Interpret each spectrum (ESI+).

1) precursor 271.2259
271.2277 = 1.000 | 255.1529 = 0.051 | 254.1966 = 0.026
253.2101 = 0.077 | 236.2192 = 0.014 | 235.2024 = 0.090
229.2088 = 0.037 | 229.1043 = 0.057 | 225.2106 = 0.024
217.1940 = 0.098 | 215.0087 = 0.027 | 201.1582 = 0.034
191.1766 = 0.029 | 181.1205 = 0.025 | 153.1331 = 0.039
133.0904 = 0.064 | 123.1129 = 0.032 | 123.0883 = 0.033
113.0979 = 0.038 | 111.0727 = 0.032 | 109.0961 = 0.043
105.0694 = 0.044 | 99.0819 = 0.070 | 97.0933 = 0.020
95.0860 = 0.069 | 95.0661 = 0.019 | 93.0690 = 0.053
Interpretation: Ion formula probably C16H31O3+. It comes off at 5.9 min.

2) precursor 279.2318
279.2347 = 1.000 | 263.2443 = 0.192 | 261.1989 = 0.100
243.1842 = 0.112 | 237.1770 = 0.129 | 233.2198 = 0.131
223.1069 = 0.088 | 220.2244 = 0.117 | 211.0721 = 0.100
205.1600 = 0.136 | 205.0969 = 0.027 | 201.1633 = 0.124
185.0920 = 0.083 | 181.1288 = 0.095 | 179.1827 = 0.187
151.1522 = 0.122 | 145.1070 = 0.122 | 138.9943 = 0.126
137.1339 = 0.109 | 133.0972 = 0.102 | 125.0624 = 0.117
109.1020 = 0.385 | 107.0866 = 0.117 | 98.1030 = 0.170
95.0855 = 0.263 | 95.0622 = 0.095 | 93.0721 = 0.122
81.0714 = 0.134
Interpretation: Ion formula probably C18H31O2+. It comes off at 5.9 min.

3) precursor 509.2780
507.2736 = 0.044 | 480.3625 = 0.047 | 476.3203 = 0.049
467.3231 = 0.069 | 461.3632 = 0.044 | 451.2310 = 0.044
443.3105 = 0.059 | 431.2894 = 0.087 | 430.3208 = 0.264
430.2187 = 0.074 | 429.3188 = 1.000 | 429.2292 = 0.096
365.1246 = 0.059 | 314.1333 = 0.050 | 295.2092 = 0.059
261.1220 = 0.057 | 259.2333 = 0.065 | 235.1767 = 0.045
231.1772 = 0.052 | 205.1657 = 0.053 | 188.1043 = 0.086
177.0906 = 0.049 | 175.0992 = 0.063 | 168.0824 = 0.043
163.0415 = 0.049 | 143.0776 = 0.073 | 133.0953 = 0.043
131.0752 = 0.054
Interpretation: Ion formula probably C22H46NaO9S+. This ion alone may not settle the call. Estimated probability 0.59. It comes off at 5.9 min.

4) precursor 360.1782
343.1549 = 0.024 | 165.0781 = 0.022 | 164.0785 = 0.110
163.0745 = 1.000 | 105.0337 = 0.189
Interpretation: Peaks explained: 163.0745 C10H11O2+, 105.0337 C7H5O+. [M+NH4]+ of C20H22O5; best candidate, uncertain: Di(propylene glycol) dibenzoate, CC(COCC(C)OC(=O)c1ccccc1)OC(=O)c1ccccc1. Likely class: Benzene and substituted derivatives. Estimated probability 0.63. It comes off at 5.9 min.
Structure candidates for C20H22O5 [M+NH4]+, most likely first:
- 0.63 Di(propylene glycol) dibenzoate, CC(COCC(C)OC(=O)c1ccccc1)OC(=O)c1ccccc1
- 0.14 2-(2-benzoyloxypropoxy)propyl benzoate, CC(COC(=O)c1ccccc1)OCC(C)OC(=O)c1ccccc1
- 0.06 2-(1-benzoyloxypropan-2-yloxy)propyl benzoate, CC(COC(=O)c1ccccc1)OC(C)COC(=O)c1ccccc1
- 0.04 3-(3-benzoyloxypropoxy)propyl benzoate, O=C(OCCCOCCCOC(=O)c1ccccc1)c1ccccc1
- 0.13 something else

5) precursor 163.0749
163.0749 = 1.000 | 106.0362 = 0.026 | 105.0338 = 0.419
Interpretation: Ion C10H11O2+, likely [M+H]+ of C10H10O2; structure open. Estimated probability 0.84. It comes off at 5.9 min.
Structure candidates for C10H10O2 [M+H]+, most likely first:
- 0.35 Allyl benzoate, C=CCOC(=O)c1ccccc1
- 0.10 Benzoylacetone, CC(=O)CC(=O)c1ccccc1
- 0.04 cyclopropyl benzoate, O=C(OC1CC1)c1ccccc1
- 0.51 something else

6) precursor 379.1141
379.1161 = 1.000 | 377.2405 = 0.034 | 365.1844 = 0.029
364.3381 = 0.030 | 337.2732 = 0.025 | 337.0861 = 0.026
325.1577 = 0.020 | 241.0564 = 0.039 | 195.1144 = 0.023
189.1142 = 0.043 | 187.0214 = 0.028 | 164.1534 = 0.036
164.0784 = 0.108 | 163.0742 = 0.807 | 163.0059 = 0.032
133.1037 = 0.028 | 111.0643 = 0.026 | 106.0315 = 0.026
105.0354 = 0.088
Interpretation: Ion formula probably C20H20NaO6+. This scan alone may not settle the call. Estimated probability 0.77. It comes off at 6.0 min.

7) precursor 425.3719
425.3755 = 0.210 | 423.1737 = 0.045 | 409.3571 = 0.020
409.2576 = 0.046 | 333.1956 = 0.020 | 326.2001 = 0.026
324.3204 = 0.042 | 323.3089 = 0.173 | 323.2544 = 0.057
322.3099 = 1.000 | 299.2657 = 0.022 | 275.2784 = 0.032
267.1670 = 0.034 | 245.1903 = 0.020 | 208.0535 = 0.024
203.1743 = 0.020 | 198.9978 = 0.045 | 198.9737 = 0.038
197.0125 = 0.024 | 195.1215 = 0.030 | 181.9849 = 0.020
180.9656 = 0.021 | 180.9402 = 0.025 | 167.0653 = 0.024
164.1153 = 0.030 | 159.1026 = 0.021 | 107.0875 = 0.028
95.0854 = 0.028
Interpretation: Tentatively CCCCCCCCC=CCCCCCCCC(=O)NCCC[N+](C)(C)CC(=O)[O-] or a related isomer (C25H48N2O3, [M+H]+). Likely class: Carboxylic acids and derivatives. Estimated probability 0.64. It comes off at 6.0 min.
Structure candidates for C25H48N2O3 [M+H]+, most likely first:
- 0.64 CCCCCCCCC=CCCCCCCCC(=O)NCCC[N+](C)(C)CC(=O)[O-]
- 0.36 something else

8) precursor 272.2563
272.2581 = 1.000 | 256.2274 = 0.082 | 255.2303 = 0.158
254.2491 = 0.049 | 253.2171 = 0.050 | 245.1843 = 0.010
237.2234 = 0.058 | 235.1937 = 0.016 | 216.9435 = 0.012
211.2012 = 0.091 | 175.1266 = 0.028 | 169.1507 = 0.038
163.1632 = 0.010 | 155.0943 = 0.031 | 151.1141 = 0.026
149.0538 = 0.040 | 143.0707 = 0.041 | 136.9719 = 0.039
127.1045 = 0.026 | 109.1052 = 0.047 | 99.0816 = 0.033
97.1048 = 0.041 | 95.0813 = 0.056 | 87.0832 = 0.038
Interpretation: Tentatively Myristoyl Ethanolamide, CCCCCCCCCCCCCC(=O)NCCO or a related isomer (C16H33NO2, [M+H]+). It comes off at 6.0 min.

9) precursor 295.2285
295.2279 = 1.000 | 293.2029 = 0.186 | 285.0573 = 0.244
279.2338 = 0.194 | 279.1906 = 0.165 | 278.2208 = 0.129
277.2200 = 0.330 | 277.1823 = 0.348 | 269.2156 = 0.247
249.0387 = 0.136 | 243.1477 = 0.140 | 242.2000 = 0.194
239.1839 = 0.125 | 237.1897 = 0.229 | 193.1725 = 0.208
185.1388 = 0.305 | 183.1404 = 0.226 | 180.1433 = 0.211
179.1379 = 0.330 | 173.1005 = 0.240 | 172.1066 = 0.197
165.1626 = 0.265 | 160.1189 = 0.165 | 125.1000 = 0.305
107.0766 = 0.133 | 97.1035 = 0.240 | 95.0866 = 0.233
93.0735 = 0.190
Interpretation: Composition C18H31O3+; not identified further. This scan alone may not settle the call. Some main peaks are unassigned, so the spectrum may be mixed. It comes off at 6.0 min.

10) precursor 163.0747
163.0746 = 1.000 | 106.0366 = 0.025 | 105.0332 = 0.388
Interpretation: Composition C10H11O2+; not identified further. Estimated probability 1.00. It comes off at 6.1 min.
Structure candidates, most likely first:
- 0.38 Allyl benzoate, C=CCOC(=O)c1ccccc1 as [M+H]+
- 0.11 Benzoylacetone, CC(=O)CC(=O)c1ccccc1 as [M+H]+
- 0.06 3-hydroxypropyl benzoate, O=C(OCCCO)c1ccccc1 as [M+H-H2O]+
- 0.45 something else

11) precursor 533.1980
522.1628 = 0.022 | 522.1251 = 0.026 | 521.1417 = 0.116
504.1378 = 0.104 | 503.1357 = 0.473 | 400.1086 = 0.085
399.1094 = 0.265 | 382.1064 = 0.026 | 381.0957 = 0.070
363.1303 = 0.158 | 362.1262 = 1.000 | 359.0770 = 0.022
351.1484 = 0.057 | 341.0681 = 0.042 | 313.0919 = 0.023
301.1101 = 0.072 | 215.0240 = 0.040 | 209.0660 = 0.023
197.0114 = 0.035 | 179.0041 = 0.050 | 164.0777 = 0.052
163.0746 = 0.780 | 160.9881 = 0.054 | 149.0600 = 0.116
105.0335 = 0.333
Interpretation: [M+H]+ of C26H25FN8O4; best candidate, uncertain: C#CCN(Cc1cc2c(=O)[nH]c(C)nc2cc1C)c1ccc(C(=O)NC(CCc2nn[nH]n2)C(=O)O)c(F)c1. This scan alone may not settle the call. Estimated probability 0.68. It comes off at 6.1 min.
Structure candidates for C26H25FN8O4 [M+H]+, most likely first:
- 0.68 C#CCN(Cc1cc2c(=O)[nH]c(C)nc2cc1C)c1ccc(C(=O)NC(CCc2nn[nH]n2)C(=O)O)c(F)c1
- 0.32 something else

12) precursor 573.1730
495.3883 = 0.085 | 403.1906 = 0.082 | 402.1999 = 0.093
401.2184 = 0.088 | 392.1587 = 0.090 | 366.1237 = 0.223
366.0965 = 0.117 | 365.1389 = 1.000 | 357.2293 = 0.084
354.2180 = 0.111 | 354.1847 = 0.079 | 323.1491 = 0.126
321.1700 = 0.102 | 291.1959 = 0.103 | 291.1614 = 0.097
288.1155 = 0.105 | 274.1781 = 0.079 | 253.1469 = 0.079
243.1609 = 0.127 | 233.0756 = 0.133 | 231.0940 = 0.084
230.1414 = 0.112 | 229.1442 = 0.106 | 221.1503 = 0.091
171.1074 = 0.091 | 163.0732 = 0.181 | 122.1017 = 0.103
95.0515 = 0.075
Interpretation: Ion C30H30NaO10+, likely [M+Na]+ of C30H30O10; structure open. This scan alone may not settle the call. Estimated probability 0.71. It comes off at 6.1 min.
Structure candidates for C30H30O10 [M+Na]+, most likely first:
- 0.13 O=C(OCCOCCOC(=O)c1ccccc1C(=O)OCCOCCOC(=O)c1ccccc1)c1ccccc1 (in silico)
- 0.87 something else

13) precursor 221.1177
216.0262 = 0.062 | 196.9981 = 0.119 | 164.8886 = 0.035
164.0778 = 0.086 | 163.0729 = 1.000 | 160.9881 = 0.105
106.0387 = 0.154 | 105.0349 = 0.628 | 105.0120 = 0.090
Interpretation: Composition C13H17O3+; not identified further. This scan alone may not settle the call. Some main peaks are unassigned, so the spectrum may be mixed. It comes off at 6.2 min.

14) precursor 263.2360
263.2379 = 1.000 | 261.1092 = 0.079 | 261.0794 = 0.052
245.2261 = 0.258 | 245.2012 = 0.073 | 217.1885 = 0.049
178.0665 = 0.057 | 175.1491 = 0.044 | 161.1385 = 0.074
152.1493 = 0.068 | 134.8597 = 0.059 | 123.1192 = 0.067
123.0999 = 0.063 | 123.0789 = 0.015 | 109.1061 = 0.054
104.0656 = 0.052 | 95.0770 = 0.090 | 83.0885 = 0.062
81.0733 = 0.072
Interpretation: Ion formula probably C18H31O+. It comes off at 6.2 min.

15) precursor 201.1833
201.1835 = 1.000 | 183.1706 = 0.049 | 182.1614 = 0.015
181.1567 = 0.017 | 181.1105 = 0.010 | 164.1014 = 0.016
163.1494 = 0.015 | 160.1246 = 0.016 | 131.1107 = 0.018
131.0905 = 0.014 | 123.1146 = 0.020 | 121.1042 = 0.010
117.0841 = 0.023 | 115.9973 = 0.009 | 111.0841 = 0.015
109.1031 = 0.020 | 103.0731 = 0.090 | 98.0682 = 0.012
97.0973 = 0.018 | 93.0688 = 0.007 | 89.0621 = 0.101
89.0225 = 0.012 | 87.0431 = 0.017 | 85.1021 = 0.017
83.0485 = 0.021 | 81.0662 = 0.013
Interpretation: Fragments: 87.0431 C4H7O2+, 83.0485 C5H7O+. Ion C12H25O2+, likely [M+H]+ of C12H24O2; structure open. It comes off at 6.3 min.

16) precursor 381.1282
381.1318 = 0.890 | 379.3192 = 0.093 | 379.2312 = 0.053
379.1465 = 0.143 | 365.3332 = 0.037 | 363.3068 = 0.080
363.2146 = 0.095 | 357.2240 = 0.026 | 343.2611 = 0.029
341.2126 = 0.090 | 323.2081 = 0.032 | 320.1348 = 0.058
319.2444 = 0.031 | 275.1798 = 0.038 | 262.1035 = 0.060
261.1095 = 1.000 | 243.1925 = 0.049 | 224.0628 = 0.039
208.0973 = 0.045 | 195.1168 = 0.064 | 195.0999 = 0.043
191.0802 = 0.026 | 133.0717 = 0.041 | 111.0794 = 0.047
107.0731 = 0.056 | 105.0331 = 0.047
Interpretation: Ion formula probably C20H22NaO6+. This scan alone may not settle the call. Estimated probability 0.83. It comes off at 6.3 min.

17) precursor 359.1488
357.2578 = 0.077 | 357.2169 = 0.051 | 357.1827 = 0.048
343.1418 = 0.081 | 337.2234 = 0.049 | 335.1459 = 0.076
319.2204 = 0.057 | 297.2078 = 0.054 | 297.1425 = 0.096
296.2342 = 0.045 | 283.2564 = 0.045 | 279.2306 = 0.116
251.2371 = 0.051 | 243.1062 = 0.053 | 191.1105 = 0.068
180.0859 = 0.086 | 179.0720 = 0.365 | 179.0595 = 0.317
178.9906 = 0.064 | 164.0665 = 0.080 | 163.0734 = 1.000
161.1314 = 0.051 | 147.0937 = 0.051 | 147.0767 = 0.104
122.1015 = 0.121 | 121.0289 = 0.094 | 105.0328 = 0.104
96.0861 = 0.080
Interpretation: Ion C20H23O6+, likely [M+H]+ of C20H22O6; structure open. Some main peaks are unassigned, so the spectrum may be mixed. It comes off at 6.3 min.

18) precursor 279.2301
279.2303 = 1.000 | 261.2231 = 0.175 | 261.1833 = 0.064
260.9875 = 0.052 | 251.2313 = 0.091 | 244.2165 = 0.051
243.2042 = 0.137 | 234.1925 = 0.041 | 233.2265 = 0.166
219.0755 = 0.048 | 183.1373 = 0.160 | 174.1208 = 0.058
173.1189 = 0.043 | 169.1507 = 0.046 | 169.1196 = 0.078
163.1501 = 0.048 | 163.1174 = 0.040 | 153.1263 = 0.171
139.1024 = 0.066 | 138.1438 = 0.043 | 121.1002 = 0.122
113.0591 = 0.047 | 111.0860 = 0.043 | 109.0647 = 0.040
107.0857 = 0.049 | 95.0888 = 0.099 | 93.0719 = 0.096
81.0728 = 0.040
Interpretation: Ion formula probably C18H31O2+. It comes off at 6.4 min.

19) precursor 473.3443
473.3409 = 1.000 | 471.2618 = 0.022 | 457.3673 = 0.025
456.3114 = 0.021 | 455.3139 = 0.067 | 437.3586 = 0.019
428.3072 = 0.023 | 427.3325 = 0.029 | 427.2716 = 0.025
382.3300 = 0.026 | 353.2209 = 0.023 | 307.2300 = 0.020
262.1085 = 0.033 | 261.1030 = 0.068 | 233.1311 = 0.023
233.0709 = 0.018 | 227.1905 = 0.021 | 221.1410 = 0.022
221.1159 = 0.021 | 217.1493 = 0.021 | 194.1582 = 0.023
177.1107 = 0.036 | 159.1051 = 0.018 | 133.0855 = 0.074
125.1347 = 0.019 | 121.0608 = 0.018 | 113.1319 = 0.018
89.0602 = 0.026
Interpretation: Small ions: 113.1319 C8H17+, 89.0602 C4H9O2+. It comes off at 6.4 min.

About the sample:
Organism or sample type: Homo sapiens
MS platform: maXis
Method: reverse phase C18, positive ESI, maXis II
Treatment: decomposition of donor body outdoors
Extract: 80% methanol
Clinical group: deceased
Material: skin swab
Title: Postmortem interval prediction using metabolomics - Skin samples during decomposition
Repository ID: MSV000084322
